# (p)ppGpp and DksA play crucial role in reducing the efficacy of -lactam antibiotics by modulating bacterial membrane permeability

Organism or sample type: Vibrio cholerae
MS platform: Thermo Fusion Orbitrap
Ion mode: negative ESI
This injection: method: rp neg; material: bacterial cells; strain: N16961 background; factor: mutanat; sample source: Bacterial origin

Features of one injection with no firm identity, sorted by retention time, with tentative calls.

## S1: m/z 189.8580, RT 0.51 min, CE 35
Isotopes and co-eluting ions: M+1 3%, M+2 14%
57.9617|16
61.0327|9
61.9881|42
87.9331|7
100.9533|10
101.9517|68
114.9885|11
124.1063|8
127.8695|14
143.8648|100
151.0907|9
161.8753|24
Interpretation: Likely inorganic or metal-containing ion.

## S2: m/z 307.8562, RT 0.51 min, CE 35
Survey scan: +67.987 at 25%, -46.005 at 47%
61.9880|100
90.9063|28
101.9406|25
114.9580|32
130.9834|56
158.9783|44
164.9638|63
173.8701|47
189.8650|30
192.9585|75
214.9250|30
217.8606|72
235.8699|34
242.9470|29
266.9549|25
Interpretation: Likely inorganic or metal-containing ion.

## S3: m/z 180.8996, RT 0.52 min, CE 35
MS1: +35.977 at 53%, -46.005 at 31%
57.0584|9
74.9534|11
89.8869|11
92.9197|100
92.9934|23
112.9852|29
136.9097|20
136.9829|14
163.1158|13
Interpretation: Likely inorganic or metal-containing ion.

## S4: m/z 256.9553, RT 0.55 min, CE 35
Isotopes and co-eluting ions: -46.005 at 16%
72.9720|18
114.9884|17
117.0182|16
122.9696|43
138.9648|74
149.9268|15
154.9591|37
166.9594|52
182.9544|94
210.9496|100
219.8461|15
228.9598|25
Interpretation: Likely inorganic or metal-containing ion.

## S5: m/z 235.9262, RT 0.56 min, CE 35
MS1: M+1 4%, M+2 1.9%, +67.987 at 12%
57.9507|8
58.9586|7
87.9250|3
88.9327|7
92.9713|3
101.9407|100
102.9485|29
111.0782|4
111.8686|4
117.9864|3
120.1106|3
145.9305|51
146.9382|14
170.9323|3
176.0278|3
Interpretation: Likely inorganic or metal-containing ion.

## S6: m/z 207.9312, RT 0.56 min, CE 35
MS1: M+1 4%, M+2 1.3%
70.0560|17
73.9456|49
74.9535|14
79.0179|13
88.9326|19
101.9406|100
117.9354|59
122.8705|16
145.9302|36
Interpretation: Likely inorganic or metal-containing ion.

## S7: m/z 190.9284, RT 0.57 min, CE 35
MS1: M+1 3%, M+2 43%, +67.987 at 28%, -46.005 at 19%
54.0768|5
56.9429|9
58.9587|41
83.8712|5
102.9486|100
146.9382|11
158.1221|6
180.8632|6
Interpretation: Likely inorganic or metal-containing ion.

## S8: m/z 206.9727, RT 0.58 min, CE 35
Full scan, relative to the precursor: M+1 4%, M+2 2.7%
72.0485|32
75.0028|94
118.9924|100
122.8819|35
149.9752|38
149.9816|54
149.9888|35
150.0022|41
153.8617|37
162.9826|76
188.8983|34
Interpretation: Likely inorganic or metal-containing ion. This scan alone may not settle the call.

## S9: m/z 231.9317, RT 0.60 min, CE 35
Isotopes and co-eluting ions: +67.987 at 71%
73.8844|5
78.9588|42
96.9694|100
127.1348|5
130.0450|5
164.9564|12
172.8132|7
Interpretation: Likely inorganic or metal-containing ion. This scan alone may not settle the call.

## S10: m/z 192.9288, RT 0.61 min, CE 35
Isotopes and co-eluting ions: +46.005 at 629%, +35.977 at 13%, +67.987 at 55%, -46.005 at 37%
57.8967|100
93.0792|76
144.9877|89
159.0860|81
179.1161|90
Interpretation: Likely inorganic or metal-containing ion. This scan alone may not settle the call.

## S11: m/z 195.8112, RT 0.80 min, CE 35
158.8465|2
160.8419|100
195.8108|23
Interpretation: Likely inorganic or metal-containing ion.

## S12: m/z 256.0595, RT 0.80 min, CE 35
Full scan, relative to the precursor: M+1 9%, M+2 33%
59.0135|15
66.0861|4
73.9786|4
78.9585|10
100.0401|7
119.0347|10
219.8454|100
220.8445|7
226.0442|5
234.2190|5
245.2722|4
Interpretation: Tentative composition C8H15ClNO6-. This scan alone may not settle the call. Much of the strong signal is not assigned to this ion.

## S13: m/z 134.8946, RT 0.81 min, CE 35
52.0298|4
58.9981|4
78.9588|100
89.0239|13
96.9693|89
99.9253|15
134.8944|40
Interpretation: Likely inorganic or metal-containing ion.

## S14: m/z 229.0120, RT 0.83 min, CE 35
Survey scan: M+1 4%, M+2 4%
71.0133|2
78.9588|100 = O3P-
96.9694|56 = H2O4P-
138.9798|9 = C2H4O5P- (loss of C3H6O3)
211.0010|4 = C5H8O7P- (loss of H2O)
229.0123|3 = precursor
Interpretation: [M-H]- of C5H11O8P; best candidate, uncertain: Ribose-5-phosphate, O=CC(O)C(O)C(O)COP(=O)(O)O.
Structure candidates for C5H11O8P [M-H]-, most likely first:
- Ribose-5-phosphate, O=CC(O)C(O)C(O)COP(=O)(O)O (0.59)
- Ribose 5-phosphate, O=P(O)(O)OCC1OC(O)C(O)C1O (0.08)
- not listed (0.33)

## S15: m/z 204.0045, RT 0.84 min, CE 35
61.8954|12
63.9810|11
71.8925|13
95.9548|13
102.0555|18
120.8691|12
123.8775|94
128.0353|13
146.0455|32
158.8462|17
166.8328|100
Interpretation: Likely inorganic or metal-containing ion. The spectrum may be mixed.

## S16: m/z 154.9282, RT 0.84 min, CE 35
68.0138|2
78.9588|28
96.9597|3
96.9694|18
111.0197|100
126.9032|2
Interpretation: Likely inorganic or metal-containing ion. This scan alone may not settle the call.

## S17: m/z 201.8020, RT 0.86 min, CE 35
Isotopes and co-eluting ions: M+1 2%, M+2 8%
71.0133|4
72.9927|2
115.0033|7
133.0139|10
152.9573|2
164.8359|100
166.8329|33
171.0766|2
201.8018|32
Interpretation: Likely inorganic or metal-containing ion.

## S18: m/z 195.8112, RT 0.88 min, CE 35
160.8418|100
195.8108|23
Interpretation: Likely inorganic or metal-containing ion.

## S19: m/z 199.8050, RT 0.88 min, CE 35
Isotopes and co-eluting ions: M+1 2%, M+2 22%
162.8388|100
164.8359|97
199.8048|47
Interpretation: Likely inorganic or metal-containing ion.

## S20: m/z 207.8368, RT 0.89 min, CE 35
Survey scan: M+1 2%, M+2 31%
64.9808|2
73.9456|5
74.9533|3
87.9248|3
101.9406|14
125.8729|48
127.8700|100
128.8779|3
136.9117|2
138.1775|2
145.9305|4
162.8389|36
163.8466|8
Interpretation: Likely inorganic or metal-containing ion.

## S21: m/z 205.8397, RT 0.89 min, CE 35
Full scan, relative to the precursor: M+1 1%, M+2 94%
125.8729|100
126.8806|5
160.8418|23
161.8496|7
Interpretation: Likely inorganic or metal-containing ion.

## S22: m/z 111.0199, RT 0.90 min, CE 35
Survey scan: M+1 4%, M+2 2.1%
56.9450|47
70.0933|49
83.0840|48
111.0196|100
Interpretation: The ion is C4H3N2O2-. Possibly formed in the source. Much of the strong signal is not assigned to this ion.

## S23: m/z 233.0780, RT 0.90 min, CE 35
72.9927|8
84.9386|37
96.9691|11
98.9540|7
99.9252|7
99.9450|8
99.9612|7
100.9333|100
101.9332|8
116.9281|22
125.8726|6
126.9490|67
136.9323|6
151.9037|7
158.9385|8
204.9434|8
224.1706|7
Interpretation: Likely inorganic or metal-containing ion. The spectrum may be mixed.

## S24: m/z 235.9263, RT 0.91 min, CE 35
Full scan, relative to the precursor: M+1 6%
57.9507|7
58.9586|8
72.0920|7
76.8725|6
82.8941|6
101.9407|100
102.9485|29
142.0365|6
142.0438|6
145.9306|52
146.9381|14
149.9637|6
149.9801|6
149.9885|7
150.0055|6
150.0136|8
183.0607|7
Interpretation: Likely inorganic or metal-containing ion.

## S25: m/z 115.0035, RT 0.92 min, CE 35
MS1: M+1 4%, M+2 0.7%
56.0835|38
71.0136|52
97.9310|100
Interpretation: Tentative composition C4H3O4-. Much of the strong signal is not assigned to this ion.
